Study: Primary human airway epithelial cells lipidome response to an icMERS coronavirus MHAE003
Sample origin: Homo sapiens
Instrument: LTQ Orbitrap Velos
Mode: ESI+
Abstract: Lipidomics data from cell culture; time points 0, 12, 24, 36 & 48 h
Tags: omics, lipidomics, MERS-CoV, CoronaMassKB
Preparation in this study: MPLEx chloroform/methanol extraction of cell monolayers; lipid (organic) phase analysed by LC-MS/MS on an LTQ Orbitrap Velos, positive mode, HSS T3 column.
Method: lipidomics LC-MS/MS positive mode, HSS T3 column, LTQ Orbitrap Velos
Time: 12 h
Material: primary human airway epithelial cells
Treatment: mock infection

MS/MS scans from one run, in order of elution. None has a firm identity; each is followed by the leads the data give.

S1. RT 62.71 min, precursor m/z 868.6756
mz=184.134 int=100 "C10H18NO2+" / mz=683.856 int=53 / mz=184.787 int=15 / mz=851.099 int=10 / mz=661.929 int=6 / mz=781.826 int=6 / mz=809.950 int=6 / mz=808.938 int=5
mz=770.769 int=4 / mz=713.985 int=4 / mz=208.054 int=4 / mz=604.668 int=4 / mz=810.921 int=4 / mz=850.084 int=4
-> Tentatively the lipid PC 42:3 (C50H94NO8P, [M+H]+). This scan alone may not settle the call. Estimated probability 0.66.

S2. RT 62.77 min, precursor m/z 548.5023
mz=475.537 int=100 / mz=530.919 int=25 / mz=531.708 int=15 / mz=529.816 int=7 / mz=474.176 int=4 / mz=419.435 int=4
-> Tentative composition C35H66NO3+. This scan alone may not settle the call. Some main peaks are unassigned, so the spectrum may be mixed.

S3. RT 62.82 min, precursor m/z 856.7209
mz=673.630 int=100 "C41H85O6+ (loss of C9H13NO3)" / mz=797.619 int=41 / mz=676.658 int=30 "C44H86NO3+ (loss of C6H12O6)" / mz=184.073 int=30 "C9H12O4+•" / mz=146.982 int=15 / mz=672.622 int=14 / mz=328.322 int=7 "C20H42NO2+" / mz=662.626 int=7
mz=398.437 int=7 "C26H56NO+" / mz=185.078 int=6 / mz=346.333 int=6 "C20H44NO3+" / mz=501.412 int=5 "C29H57O6+" / mz=548.349 int=5 / mz=159.978 int=5 / mz=587.486 int=5 "C34H67O7+" / mz=138.873 int=5
mz=153.922 int=4
-> Tentative composition C50H98NO9+. Estimated probability 0.50.

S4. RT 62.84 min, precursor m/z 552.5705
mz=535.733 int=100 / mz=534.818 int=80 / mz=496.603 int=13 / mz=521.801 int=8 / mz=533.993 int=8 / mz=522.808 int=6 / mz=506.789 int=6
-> The ion is C36H74NO2+. This scan alone may not settle the call.

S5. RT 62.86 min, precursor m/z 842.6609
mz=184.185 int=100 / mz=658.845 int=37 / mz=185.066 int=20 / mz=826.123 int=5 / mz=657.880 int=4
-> Tentative composition C48H93NO8P+. This scan alone may not settle the call. Some main peaks are unassigned, so the spectrum may be mixed.

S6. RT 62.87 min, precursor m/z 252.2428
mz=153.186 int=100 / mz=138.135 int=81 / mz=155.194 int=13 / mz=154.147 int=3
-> The ion is C15H30N3+. This scan alone may not settle the call. Some main peaks are unassigned, so the spectrum may be mixed.

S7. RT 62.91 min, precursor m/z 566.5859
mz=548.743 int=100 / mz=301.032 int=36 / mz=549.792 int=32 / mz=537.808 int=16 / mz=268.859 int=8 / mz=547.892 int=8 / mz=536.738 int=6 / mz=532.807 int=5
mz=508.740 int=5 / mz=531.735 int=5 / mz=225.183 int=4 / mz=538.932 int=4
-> Tentative composition C37H76NO2+. This scan alone may not settle the call.

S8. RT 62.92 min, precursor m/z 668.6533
mz=650.644 int=100 "C42H84NO3+ (loss of H2O)" / mz=282.279 int=62 "C18H36NO+" / mz=300.290 int=61 "C18H38NO2+" / mz=556.399 int=47 / mz=264.269 int=38 "C18H34N+" / mz=612.462 int=28 / mz=632.633 int=24 "C42H82NO2+ (loss of 2 H2O)" / mz=318.300 int=24 "C18H40NO3+"
mz=368.389 int=18 "C24H50NO+" / mz=310.310 int=15 "C20H40NO+" / mz=265.252 int=14 "C18H33O+" / mz=328.321 int=13 "C20H42NO2+" / mz=292.300 int=10 "C20H38N+" / mz=555.396 int=10 / mz=95.086 int=6 "C7H11+" / mz=611.456 int=5
mz=346.331 int=5 "C20H44NO3+" / mz=109.101 int=5 "C8H13+" / mz=283.263 int=4 "C18H35O2+" / mz=340.355 int=4 "C22H46NO+" / mz=252.269 int=4 / mz=97.101 int=4 / mz=293.284 int=4 / mz=311.295 int=3
-> Ion C42H86NO4+, likely [M+H]+ of C42H85NO4; structure open. Estimated probability 0.99.
